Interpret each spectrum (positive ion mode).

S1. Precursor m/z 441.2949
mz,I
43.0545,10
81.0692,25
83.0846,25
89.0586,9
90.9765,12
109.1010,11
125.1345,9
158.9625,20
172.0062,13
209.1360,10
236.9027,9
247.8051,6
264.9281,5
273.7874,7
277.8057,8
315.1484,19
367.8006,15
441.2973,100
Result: Small ions: 109.1010 C8H13+, 89.0586 C4H9O2+, 83.0846 C6H11+, 43.0545 C3H7+. Often a marker: 89.0586 (polyethylene glycol unit); isomers are possible.

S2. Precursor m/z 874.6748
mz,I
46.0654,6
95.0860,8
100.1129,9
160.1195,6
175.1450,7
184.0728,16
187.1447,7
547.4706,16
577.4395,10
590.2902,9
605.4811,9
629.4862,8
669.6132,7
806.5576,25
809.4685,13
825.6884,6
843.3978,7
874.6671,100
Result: Small ions: 100.1129 C6H14N+, 95.0860 C7H11+, 46.0654 C2H8N+.

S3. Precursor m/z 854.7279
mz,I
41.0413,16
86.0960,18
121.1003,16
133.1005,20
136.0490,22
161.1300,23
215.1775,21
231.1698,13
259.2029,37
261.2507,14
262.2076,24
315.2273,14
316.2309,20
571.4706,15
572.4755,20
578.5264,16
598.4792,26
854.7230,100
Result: Ion formula probably C54H96NO6+.

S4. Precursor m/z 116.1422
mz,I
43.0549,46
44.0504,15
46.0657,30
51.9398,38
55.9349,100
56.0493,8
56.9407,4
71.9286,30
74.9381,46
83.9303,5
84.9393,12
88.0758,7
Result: Small ions: 46.0657 C2H8N+, 43.0549 C3H7+.

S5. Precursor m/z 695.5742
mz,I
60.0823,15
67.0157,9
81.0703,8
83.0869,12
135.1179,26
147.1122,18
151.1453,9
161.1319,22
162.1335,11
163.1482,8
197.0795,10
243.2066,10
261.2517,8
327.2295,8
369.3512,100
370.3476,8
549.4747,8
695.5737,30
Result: Probably CE 20:4, C47H76O2, as [M+Na]+. (p = 0.74).
Peaks: 67.0157 = C2H4NaO+; 81.0703 = C6H9+; 135.1179 = C10H15+; 161.1319 = C12H17+; 163.1482 = C12H19+; 695.5737 = C47H76NaO2+ precursor

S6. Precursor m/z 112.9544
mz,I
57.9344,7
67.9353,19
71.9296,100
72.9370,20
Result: Likely inorganic or metal-containing ion. (p = 0.80).

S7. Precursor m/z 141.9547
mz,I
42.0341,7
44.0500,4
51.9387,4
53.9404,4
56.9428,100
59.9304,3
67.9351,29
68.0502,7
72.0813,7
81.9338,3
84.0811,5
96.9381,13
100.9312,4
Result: Likely inorganic or metal-containing ion. (p = 0.80).

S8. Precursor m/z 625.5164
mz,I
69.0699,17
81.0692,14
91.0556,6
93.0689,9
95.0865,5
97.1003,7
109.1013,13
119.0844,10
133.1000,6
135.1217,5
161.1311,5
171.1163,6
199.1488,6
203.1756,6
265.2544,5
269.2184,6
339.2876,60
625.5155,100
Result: Small ions: 171.1163 C13H15+, 109.1013 C8H13+, 97.1003 C7H13+, 95.0865 C7H11+, 81.0692 C6H9+, 69.0699 C5H9+.

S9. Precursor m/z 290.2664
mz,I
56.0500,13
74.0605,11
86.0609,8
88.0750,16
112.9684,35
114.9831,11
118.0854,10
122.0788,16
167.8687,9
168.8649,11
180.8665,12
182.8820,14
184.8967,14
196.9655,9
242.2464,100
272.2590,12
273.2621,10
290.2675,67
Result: Small ions: 118.0854 C5H12NO2+, 88.0750 C4H10NO+, 86.0609 C4H8NO+, 74.0605 C3H8NO+, 56.0500 C3H6N+.

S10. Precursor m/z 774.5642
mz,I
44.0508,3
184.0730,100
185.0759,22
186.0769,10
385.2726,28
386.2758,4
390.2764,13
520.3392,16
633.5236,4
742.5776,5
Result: A weak lead: PC 34:2;O, C42H80NO9P, [M+H]+. (p = 0.70).
Peaks: 184.0730 = C5H15NO4P+; 520.3392 = C26H51NO7P+

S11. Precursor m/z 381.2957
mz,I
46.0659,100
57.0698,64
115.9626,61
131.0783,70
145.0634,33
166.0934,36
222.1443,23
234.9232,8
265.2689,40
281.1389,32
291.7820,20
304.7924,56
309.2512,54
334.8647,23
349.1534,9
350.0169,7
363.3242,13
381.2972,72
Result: Small ions: 57.0698 C4H9+, 46.0659 C2H8N+.

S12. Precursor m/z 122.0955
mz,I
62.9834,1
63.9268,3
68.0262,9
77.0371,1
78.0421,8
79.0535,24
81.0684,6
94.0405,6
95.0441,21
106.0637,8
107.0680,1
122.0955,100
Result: Ion formula probably C8H12N+. The call may need more than this one scan.

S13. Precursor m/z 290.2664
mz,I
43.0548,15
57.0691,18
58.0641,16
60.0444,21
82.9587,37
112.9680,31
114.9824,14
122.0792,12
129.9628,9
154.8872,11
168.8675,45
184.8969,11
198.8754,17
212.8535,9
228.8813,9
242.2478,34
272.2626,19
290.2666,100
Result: Small ions: 60.0444 C2H6NO+, 58.0641 C3H8N+, 57.0691 C4H9+, 43.0548 C3H7+.

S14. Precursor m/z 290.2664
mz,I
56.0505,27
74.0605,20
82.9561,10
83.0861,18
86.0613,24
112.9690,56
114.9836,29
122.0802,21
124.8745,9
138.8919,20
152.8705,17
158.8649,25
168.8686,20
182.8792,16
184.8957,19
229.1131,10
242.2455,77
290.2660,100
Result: Small ions: 122.0802 C4H12NO3+, 83.0861 C6H11+, 74.0605 C3H8NO+, 56.0505 C3H6N+.

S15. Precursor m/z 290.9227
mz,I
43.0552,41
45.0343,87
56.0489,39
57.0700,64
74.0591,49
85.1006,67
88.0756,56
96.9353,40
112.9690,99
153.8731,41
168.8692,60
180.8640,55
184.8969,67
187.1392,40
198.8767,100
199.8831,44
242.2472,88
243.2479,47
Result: Small ions: 88.0756 C4H10NO+, 85.1006 C6H13+, 74.0591 C3H8NO+, 57.0700 C4H9+, 56.0489 C3H6N+, 45.0343 C2H5O+, 43.0552 C3H7+.

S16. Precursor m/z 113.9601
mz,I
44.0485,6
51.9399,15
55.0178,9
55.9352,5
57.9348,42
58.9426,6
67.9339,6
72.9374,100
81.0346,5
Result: Likely inorganic or metal-containing ion. (p = 0.80).

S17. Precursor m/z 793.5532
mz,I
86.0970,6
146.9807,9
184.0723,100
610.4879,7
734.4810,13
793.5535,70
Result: Precursor loses C3H9N to 734.4810. Small ions: 86.0970 C5H12N+.

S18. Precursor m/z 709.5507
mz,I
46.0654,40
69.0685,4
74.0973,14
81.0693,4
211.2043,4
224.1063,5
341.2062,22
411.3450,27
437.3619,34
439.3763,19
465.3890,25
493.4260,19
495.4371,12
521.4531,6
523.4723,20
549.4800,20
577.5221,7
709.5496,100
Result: Tentative formulas, best first: C37H78N2O8P+ (94% of fragment height). Small ions: 81.0693 C6H9+, 74.0973 C4H12N+, 46.0654 C2H8N+.

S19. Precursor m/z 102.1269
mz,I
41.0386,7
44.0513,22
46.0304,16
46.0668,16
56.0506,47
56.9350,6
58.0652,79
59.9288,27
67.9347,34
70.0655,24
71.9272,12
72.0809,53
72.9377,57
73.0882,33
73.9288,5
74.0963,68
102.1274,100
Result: The ion is C6H16N+. A better scan would help confirm this.

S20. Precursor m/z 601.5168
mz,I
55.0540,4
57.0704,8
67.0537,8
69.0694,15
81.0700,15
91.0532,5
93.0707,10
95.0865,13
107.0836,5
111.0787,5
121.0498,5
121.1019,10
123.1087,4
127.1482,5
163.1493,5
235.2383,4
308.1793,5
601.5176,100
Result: Small ions: 127.1482 C9H19+, 121.1019 C9H13+, 95.0865 C7H11+, 93.0707 C7H9+, 81.0700 C6H9+, 69.0694 C5H9+, 67.0537 C5H7+, 57.0704 C4H9+, 55.0540 C4H7+.

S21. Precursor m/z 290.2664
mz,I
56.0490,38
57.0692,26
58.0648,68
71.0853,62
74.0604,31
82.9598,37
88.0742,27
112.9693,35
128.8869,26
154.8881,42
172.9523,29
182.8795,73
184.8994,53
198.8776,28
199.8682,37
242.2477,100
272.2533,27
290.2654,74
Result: Small ions: 74.0604 C3H8NO+, 71.0853 C5H11+, 58.0648 C3H8N+, 57.0692 C4H9+, 56.0490 C3H6N+.

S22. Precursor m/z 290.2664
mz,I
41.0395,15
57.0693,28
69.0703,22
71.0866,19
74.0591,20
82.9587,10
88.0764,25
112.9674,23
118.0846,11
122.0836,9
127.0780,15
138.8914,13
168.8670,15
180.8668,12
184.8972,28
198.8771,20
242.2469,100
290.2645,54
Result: Small ions: 88.0764 C4H10NO+, 74.0591 C3H8NO+, 71.0866 C5H11+, 69.0703 C5H9+, 57.0693 C4H9+, 41.0395 C3H5+.

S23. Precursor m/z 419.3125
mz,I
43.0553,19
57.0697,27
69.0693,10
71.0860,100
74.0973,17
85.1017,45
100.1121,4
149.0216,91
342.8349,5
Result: Ion formula probably C26H43O4+. The call may need more than this one scan. (p = 0.64).
Peaks: 43.0553 = C3H7+; 57.0697 = C4H9+; 69.0693 = C5H9+; 71.0860 = C5H11+; 85.1017 = C6H13+

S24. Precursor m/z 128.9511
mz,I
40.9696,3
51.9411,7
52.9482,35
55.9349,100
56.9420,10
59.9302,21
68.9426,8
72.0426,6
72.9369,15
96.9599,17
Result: Likely inorganic or metal-containing ion. (p = 0.80).

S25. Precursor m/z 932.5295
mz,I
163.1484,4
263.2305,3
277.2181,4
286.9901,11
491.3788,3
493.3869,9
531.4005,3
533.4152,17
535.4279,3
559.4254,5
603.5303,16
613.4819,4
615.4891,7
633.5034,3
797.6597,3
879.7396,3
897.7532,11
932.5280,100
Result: Small ions: 163.1484 C12H19+.

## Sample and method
Organism or sample type: Homo sapiens
Instrument: 6545 Q-TOF LC/MS
Project: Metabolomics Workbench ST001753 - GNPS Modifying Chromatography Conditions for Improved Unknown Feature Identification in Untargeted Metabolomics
Keywords: GNPS
